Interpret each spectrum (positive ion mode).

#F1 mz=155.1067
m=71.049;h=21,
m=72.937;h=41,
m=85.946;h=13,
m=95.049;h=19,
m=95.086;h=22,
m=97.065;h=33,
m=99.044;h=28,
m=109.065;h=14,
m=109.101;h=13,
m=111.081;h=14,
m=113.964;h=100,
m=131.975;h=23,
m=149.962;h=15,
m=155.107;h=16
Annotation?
Likely formula C9H14O2 ([M+H]+, ion C9H15O2+). Retention 1.9 min.

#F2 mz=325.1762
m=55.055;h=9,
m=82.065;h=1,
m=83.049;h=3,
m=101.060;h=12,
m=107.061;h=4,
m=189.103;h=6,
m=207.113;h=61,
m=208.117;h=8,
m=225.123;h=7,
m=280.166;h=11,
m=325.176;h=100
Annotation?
Best ion formula, uncertain: C16H25N2O5+. This scan alone may not settle the call. (p = 0.81). Retention 2.0 min.
Annotated peaks: 325.176 = precursor | 225.123 = C11H17N2O3+ | 207.113 = C11H15N2O2+ | 189.103 = C11H13N2O+ | 107.061 = C6H7N2+ | 101.060 = C5H9O2+ | 83.049 = C5H7O+ | 55.055 = C4H7+

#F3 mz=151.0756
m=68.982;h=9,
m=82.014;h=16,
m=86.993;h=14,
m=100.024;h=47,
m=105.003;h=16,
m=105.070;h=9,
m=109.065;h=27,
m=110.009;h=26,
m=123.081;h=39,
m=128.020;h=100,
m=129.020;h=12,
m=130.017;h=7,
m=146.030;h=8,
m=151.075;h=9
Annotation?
Composition C9H11O2+; not identified further. Much of the strong signal is not assigned to this ion. Retention 1.9 min.

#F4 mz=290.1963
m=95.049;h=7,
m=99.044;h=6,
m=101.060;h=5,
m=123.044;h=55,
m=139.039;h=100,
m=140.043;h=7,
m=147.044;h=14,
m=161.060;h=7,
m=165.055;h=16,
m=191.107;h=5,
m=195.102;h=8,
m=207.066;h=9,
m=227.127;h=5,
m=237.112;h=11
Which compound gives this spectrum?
Best ion formula, uncertain: C14H28NO5+. This scan alone may not settle the call. (p = 0.80). Retention 2.0 min.
Annotated peaks: 227.127 = C12H19O4+ | 195.102 = C11H15O3+ | 191.107 = C12H15O2+ | 147.044 = C9H7O2+ | 139.039 = C7H7O3+ | 123.044 = C7H7O2+ | 101.060 = C5H9O2+ | 99.044 = C5H7O2+ | 95.049 = C6H7O+

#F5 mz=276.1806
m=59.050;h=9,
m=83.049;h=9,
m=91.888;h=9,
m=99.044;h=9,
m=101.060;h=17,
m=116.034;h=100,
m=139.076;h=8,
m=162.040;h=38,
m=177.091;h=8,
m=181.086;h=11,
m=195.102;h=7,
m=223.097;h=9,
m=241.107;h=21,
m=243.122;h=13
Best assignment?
Likely formula C13H25NO5 ([M+H]+, ion C13H26NO5+). (p = 0.73). Retention 2.0 min.
Annotated peaks: 195.102 = C11H15O3+ | 181.086 = C10H13O3+ | 177.091 = C11H13O2+ | 162.040 = C5H8NO5+ | 139.076 = C8H11O2+ | 116.034 = C4H6NO3+ | 101.060 = C5H9O2+ | 99.044 = C5H7O2+ | 83.049 = C5H7O+ | 59.050 = C3H7O+

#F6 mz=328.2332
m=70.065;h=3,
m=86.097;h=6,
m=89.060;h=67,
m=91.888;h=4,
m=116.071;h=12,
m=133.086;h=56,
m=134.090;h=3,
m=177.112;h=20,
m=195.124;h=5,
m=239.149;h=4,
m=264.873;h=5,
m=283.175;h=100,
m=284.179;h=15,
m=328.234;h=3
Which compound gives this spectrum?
Tentatively CCOCCOCCOCCOCCOCCOCCO (C14H30O7, [M+NH4]+). (p = 0.61). Retention 1.9 min.
Chance of each structure for C14H30O7 [M+NH4]+: CCOCCOCCOCCOCCOCCOCCO, p=0.61 | something else, p=0.39
Annotated peaks: 328.234 = precursor | 283.175 = C12H27O7+ | 239.149 = C10H23O6+ | 195.124 = C8H19O5+ | 177.112 = C8H17O4+ | 133.086 = C6H13O3+ | 89.060 = C4H9O2+

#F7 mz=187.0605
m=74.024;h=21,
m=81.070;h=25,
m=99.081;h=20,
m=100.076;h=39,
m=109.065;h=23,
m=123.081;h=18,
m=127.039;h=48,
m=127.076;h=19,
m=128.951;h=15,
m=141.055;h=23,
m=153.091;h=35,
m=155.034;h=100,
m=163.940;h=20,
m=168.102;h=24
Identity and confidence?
Likely formula C8H10O5 ([M+H]+, ion C8H11O5+). (p = 0.77). Retention 2.0 min.
Chance of each structure for C8H10O5 [M+H]+: methyl 2-(3-methoxy-5-oxo-2H-furan-2-yl)acetate, COC(=O)CC1OC(=O)C=C1OC, p=0.33 | methyl 2-(4-hydroxy-3-methyl-5-oxo-2H-furan-2-yl)acetate, COC(=O)CC1OC(=O)C(O)=C1C, p=0.04 | methyl 3-(2,5-dioxooxolan-3-yl)propanoate, COC(=O)CCC1CC(=O)OC1=O, p=0.03 | something else, p=0.60
Annotated peaks: 155.034 = C7H7O4+ | 141.055 = C7H9O3+ | 127.039 = C6H7O3+ | 109.065 = C7H9O+ | 99.081 = C6H11O+ | 81.070 = C6H9+

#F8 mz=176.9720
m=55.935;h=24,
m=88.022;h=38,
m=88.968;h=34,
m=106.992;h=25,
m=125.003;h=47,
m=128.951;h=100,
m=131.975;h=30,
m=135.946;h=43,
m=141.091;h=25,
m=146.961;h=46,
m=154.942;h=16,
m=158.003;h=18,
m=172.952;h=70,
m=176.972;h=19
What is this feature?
Reads as inorganic or metal-containing ion. (p = 0.80). Retention 1.8 min.

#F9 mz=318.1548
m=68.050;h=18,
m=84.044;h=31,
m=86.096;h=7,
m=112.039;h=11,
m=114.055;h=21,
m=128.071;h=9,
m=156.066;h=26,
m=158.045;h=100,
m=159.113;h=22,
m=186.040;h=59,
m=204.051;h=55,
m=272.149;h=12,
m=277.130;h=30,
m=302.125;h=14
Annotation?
Best ion formula, uncertain: C14H24NO7+. (p = 0.78). Retention 2.0 min.
Annotated peaks: 302.125 = C13H20NO7+ | 272.149 = C13H22NO5+ | 204.051 = C7H10NO6+ | 186.040 = C7H8NO5+ | 158.045 = C6H8NO4+ | 156.066 = C7H10NO3+ | 128.071 = C6H10NO2+ | 114.055 = C5H8NO2+ | 112.039 = C5H6NO2+ | 86.096 = C5H12N+ | 84.044 = C4H6NO+ | 68.050 = C4H6N+

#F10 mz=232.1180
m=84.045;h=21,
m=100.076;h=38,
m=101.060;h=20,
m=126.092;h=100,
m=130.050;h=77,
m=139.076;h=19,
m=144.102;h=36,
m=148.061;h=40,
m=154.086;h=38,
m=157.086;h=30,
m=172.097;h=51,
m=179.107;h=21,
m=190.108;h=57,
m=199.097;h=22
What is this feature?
Likely formula C10H17NO5 ([M+H]+, ion C10H18NO5+). (p = 0.89). Retention 2.0 min.
Annotated peaks: 190.108 = C8H16NO4+ | 172.097 = C8H14NO3+ | 157.086 = C8H13O3+ | 154.086 = C8H12NO2+ | 148.061 = C5H10NO4+ | 144.102 = C7H14NO2+ | 139.076 = C8H11O2+ | 130.050 = C5H8NO3+ | 126.092 = C7H12NO+ | 101.060 = C5H9O2+ | 100.076 = C5H10NO+ | 84.045 = C4H6NO+

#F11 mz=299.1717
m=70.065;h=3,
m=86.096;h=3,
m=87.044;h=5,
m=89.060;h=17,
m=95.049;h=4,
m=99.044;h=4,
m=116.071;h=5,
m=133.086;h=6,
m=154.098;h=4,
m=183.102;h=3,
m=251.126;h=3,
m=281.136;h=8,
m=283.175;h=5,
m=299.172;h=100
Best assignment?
Best ion formula, uncertain: C13H23N4O4+. The call may need more than this one scan. (p = 0.62). Retention 2.0 min.
Annotated peaks: 299.172 = precursor | 183.102 = C10H15O3+ | 154.098 = C7H12N3O+ | 133.086 = C6H13O3+ | 116.071 = C5H10NO2+ | 99.044 = C5H7O2+ | 95.049 = C6H7O+ | 89.060 = C4H9O2+ | 87.044 = C4H7O2+ | 86.096 = C5H12N+ | 70.065 = C4H8N+

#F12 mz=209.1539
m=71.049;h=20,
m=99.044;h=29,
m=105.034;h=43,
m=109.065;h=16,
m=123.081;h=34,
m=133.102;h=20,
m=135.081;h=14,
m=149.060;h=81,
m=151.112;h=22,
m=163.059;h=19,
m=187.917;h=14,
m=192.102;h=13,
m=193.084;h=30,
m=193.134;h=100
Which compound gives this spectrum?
Likely formula C13H20O2 ([M+H]+, ion C13H21O2+). (p = 0.82). Retention 1.9 min.
Annotated peaks: 151.112 = C10H15O+ | 135.081 = C9H11O+ | 133.102 = C10H13+ | 123.081 = C8H11O+ | 109.065 = C7H9O+ | 105.034 = C7H5O+ | 99.044 = C5H7O2+ | 71.049 = C4H7O+

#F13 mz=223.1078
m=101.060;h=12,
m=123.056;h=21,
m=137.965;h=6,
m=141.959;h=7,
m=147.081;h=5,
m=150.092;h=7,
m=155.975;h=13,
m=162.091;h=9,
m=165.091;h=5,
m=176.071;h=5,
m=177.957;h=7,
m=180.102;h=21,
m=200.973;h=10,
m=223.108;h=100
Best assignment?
Tentatively 5-(3-carbamoylpyridin-1-ium-1-yl)pentanoic acid, NC(=O)c1ccc[n+](CCCCC(=O)O)c1 (C11H15N2O3, [M]+). (p = 0.63). Retention 2.0 min.
Chance of each structure for C11H15N2O3 [M]+: 5-(3-carbamoylpyridin-1-ium-1-yl)pentanoic acid, NC(=O)c1ccc[n+](CCCCC(=O)O)c1, p=0.63 | something else, p=0.37
Annotated peaks: 223.108 = precursor | 180.102 = C10H14NO2+ | 176.071 = C10H10NO2+ | 165.091 = C10H13O2+ | 162.091 = C10H12NO+ | 150.092 = C9H12NO+ | 147.081 = C10H11O+ | 123.056 = C6H7N2O+ | 101.060 = C5H9O2+

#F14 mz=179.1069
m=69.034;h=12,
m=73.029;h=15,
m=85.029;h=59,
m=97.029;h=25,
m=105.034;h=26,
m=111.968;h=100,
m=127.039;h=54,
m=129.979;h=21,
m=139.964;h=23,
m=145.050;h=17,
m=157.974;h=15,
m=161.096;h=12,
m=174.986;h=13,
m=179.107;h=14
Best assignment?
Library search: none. Formula: undetermined. Precursor loses H2O to 161.096. Fragments with one fitting formula: 161.096 C11H13O+, 97.029 C5H5O2+, 85.029 C4H5O2+, 73.029 C3H5O2+, 69.034 C4H5O+. Retention 1.8 min.

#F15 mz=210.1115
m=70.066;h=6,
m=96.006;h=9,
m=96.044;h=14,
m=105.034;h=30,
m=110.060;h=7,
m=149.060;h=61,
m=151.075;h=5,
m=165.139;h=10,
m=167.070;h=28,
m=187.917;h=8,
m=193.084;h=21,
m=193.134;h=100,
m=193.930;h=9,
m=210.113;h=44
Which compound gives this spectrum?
Likely formula C11H15NO3 ([M+H]+, ion C11H16NO3+). (p = 0.81). Retention 1.8 min.
Annotated peaks: 210.113 = precursor | 167.070 = C9H11O3+ | 151.075 = C9H11O2+ | 149.060 = C9H9O2+ | 110.060 = C6H8NO+ | 105.034 = C7H5O+ | 96.044 = C5H6NO+ | 70.066 = C4H8N+

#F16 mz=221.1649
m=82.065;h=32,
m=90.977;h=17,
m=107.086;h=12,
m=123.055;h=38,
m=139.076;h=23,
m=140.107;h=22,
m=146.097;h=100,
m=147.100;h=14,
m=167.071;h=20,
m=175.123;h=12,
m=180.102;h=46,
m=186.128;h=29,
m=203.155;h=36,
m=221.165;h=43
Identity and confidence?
Likely formula C13H20N2O ([M+H]+, ion C13H21N2O+). (p = 0.81). Retention 2.0 min.
Annotated peaks: 221.165 = precursor | 203.155 = C13H19N2+ | 186.128 = C13H16N+ | 175.123 = C11H15N2+ | 146.097 = C10H12N+ | 140.107 = C8H14NO+ | 123.055 = C6H7N2O+ | 107.086 = C8H11+ | 82.065 = C5H8N+

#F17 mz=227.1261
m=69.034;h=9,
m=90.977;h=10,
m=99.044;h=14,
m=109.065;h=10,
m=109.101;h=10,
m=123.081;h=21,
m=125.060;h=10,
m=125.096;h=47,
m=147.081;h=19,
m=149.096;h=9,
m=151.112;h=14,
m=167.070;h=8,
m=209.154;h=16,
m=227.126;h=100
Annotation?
Best ion formula, uncertain: C10H20NaO4+. The call may need more than this one scan. (p = 0.67). Retention 1.9 min.
Annotated peaks: 227.126 = precursor | 151.112 = C10H15O+ | 149.096 = C10H13O+ | 125.096 = C8H13O+ | 125.060 = C7H9O2+ | 123.081 = C8H11O+ | 109.101 = C8H13+ | 109.065 = C7H9O+ | 99.044 = C5H7O2+ | 69.034 = C4H5O+

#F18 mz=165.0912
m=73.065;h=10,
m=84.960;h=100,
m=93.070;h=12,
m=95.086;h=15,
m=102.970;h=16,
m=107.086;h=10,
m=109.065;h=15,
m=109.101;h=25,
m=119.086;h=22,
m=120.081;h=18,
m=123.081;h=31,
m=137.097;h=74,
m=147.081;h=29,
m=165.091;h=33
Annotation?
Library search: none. Formula: undetermined. Precursor loses H2O to 147.081, CO to 137.097, C2H2O to 123.081, CH2O2 to 119.086. Fragments with one fitting formula: 137.097 C9H13O+, 123.081 C8H11O+, 120.081 C8H10N+, 119.086 C9H11+, 109.101 C8H13+, 109.065 C7H9O+, 107.086 C8H11+, 95.086 C7H11+, 93.070 C7H9+, 73.065 C4H9O+. Possible markers: 120.081 (phenylalanine immonium). Retention 1.8 min.

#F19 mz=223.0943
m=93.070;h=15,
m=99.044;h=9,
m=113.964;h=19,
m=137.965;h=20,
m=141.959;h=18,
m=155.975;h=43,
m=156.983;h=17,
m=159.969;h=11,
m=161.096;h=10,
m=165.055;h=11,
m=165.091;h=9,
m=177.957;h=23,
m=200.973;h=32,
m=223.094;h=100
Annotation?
Best ion formula, uncertain: C10H16NaO4+. Another ion of the same compound would help confirm this. Much of the strong signal is not assigned to this ion. Retention 1.9 min.

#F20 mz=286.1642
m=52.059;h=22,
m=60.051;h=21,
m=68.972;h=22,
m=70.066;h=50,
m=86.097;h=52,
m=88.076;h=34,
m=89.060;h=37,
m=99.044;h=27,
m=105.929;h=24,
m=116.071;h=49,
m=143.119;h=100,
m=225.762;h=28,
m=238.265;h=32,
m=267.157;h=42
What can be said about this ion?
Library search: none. Formula: undetermined. Fragments with one fitting formula: 143.119 C7H15N2O+, 116.071 C5H10NO2+, 99.044 C5H7O2+, 89.060 C4H9O2+, 88.076 C4H10NO+, 86.097 C5H12N+, 70.066 C4H8N+. Possible markers: 89.060 (polyethylene glycol unit), 86.097 (leucine or isoleucine immonium), 70.066 (proline immonium). Retention 1.9 min.

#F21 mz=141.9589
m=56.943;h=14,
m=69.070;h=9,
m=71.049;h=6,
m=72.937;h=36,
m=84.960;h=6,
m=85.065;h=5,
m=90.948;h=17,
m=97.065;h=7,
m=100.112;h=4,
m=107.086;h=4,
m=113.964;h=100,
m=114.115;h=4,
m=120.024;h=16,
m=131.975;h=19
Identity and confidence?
Reads as inorganic or metal-containing ion. (p = 0.80). Retention 2.0 min.

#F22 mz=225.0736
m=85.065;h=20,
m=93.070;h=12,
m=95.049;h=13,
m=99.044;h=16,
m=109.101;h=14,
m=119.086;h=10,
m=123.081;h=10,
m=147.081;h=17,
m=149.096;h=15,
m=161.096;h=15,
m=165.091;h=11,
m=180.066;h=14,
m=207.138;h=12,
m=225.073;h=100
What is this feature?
Best ion formula, uncertain: C9H14NaO5+. (p = 0.56). Retention 2.0 min.
Annotated peaks: 225.073 = precursor | 123.081 = C8H11O+ | 99.044 = C5H7O2+ | 95.049 = C6H7O+ | 93.070 = C7H9+ | 85.065 = C5H9O+

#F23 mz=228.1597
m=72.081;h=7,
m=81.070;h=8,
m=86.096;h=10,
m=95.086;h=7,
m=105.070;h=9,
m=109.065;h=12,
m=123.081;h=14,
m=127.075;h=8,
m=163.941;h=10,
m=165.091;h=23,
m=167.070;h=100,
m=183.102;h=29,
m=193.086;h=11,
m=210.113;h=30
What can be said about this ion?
Likely formula C12H18O3 ([M+NH4]+, ion C12H22NO3+). Much of the strong signal is not assigned to this ion. Retention 1.8 min.

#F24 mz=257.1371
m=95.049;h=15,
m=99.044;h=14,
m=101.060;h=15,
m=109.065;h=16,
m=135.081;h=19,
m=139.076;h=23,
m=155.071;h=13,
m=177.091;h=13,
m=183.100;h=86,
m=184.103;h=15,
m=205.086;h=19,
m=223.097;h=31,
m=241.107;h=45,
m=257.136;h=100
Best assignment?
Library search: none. Formula: undetermined. Fragments with one fitting formula: 155.071 C8H11O3+, 139.076 C8H11O2+, 135.081 C9H11O+, 109.065 C7H9O+, 101.060 C5H9O2+, 99.044 C5H7O2+, 95.049 C6H7O+. Retention 1.9 min.

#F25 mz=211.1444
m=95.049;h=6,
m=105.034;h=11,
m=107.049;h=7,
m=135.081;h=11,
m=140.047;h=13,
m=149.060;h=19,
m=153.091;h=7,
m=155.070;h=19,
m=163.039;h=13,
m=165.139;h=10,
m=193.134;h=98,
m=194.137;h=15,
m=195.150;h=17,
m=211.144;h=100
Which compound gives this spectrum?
Likely formula C11H18N2O2 ([M+H]+, ion C11H19N2O2+). (p = 0.74). Retention 2.0 min.
Chance of each structure for C11H18N2O2 [M+H]+: 8-(1H-imidazol-5-yl)octanoic acid, O=C(O)CCCCCCCc1cnc[nH]1, p=0.35 | something else, p=0.65
Annotated peaks: 211.144 = precursor | 193.134 = C11H17N2O+ | 165.139 = C10H17N2+ | 153.091 = C9H13O2+ | 135.081 = C9H11O+ | 107.049 = C7H7O+ | 105.034 = C7H5O+ | 95.049 = C6H7O+

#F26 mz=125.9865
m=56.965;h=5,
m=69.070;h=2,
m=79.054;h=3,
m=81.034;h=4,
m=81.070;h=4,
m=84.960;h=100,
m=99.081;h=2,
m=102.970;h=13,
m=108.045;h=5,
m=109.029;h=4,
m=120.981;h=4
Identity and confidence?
Reads as calcium adduct ion (CaC3H4NO2+). (p = 0.65). Retention 2.0 min.

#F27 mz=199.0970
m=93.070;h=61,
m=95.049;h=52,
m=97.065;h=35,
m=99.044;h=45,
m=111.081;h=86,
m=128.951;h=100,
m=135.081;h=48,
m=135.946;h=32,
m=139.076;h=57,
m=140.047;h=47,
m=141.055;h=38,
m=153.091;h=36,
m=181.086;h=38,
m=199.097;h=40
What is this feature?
Composition C10H15O4+; not identified further. (p = 0.99). Retention 2.0 min.
Chance of each structure for C10H14O4 [M+H]+: 1-(2-methyl-5-oxooxolan-2-yl)pentane-1,4-dione, CC(=O)CCC(=O)C1(C)CCC(=O)O1, p=0.14 | something else, p=0.86
Annotated peaks: 199.097 = precursor | 181.086 = C10H13O3+ | 153.091 = C9H13O2+ | 141.055 = C7H9O3+ | 140.047 = C7H8O3+• | 139.076 = C8H11O2+ | 135.081 = C9H11O+ | 111.081 = C7H11O+ | 99.044 = C5H7O2+ | 97.065 = C6H9O+ | 95.049 = C6H7O+ | 93.070 = C7H9+

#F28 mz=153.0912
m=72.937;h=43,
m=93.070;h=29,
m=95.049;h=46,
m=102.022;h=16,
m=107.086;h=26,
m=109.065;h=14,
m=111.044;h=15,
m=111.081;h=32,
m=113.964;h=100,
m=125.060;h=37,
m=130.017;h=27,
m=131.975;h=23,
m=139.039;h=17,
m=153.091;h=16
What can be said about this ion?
Likely formula C9H12O2 ([M+H]+, ion C9H13O2+). Retention 2.0 min.

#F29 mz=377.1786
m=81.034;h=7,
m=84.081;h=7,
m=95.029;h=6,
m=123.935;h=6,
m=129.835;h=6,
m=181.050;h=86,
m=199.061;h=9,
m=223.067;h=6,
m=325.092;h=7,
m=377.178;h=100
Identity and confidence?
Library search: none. Formula: undetermined. Fragments with one fitting formula: 84.081 C5H10N+, 81.034 C5H5O+. Retention 1.9 min.
